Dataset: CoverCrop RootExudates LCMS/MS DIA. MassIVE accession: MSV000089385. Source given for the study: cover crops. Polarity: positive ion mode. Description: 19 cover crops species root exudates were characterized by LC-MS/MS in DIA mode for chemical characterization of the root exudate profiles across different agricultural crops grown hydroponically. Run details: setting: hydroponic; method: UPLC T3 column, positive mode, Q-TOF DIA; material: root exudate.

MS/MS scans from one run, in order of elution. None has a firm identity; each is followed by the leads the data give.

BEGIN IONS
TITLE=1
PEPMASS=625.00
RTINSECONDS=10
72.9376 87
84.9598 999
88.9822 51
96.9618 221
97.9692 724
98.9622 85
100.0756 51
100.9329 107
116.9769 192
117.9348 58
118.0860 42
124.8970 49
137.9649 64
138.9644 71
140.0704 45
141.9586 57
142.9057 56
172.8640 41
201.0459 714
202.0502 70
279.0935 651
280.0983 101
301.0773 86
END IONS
Reads as inorganic or metal-containing ion.

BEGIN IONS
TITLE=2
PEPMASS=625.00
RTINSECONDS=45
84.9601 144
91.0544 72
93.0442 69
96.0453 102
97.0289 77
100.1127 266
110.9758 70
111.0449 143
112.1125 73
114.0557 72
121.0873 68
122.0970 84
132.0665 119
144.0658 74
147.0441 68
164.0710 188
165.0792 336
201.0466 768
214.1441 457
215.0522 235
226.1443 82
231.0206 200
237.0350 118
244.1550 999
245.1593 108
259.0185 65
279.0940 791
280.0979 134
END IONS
Reads as inorganic or metal-containing ion. This scan alone may not settle the call.

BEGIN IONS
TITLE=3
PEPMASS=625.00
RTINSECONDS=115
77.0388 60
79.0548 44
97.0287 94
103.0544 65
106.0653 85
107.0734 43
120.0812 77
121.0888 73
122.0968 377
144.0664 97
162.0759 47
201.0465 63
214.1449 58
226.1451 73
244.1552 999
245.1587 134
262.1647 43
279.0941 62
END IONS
Reads as inorganic or metal-containing ion. This scan alone may not settle the call.

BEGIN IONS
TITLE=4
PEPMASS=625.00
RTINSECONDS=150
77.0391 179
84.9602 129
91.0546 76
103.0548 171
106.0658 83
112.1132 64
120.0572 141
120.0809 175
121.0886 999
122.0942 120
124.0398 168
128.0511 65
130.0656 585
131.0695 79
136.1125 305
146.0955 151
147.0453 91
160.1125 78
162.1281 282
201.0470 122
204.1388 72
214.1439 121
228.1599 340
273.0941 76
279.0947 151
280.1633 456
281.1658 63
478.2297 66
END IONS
Reads as inorganic or metal-containing ion. This scan alone may not settle the call.

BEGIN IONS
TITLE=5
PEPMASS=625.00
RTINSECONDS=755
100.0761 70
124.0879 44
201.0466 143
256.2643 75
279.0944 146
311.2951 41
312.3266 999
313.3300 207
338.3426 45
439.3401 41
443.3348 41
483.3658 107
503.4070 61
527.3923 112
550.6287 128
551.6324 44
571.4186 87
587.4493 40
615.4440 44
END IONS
Reads as siloxane background ion. This scan alone may not settle the call.

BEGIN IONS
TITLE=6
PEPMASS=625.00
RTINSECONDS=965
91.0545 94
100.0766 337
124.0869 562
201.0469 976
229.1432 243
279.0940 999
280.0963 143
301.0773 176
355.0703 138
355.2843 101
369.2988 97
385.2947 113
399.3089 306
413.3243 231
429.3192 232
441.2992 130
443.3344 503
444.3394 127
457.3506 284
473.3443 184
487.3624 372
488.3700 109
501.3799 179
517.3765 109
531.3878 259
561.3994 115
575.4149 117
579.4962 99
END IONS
Reads as siloxane background ion. This scan alone may not settle the call.

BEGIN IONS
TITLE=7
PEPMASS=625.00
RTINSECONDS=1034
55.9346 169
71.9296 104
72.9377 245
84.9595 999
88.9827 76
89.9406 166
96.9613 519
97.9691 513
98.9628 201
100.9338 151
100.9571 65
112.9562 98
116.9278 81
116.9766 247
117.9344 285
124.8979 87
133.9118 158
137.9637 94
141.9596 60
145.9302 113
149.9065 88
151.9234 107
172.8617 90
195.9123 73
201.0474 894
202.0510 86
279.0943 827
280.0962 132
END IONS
Reads as inorganic or metal-containing ion.

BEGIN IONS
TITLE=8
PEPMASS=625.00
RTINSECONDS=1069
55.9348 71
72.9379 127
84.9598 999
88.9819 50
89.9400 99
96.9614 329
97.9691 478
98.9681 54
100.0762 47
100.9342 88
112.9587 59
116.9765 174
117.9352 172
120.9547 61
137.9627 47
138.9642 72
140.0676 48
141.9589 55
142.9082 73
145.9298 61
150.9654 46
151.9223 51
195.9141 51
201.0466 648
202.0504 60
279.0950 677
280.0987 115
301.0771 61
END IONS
Reads as inorganic or metal-containing ion.

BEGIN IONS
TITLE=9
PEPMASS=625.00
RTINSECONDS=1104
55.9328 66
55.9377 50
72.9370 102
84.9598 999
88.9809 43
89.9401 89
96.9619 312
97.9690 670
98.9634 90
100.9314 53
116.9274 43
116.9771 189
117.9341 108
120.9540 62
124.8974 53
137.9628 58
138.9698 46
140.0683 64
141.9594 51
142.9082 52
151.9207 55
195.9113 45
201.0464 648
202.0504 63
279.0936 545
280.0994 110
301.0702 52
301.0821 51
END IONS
Reads as inorganic or metal-containing ion.

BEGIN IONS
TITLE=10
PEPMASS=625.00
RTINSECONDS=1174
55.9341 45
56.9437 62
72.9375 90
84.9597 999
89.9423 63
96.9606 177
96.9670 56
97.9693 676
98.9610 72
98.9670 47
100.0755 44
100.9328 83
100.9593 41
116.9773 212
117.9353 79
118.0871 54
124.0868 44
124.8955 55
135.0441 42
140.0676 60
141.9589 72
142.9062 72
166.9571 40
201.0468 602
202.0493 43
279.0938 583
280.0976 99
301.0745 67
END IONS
Reads as inorganic or metal-containing ion.

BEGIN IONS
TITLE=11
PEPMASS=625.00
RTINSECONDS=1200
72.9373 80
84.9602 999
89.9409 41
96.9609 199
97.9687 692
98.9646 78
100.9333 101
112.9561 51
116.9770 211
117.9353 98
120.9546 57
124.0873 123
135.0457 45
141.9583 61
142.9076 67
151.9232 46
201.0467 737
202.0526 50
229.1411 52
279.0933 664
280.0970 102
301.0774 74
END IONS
Reads as inorganic or metal-containing ion.
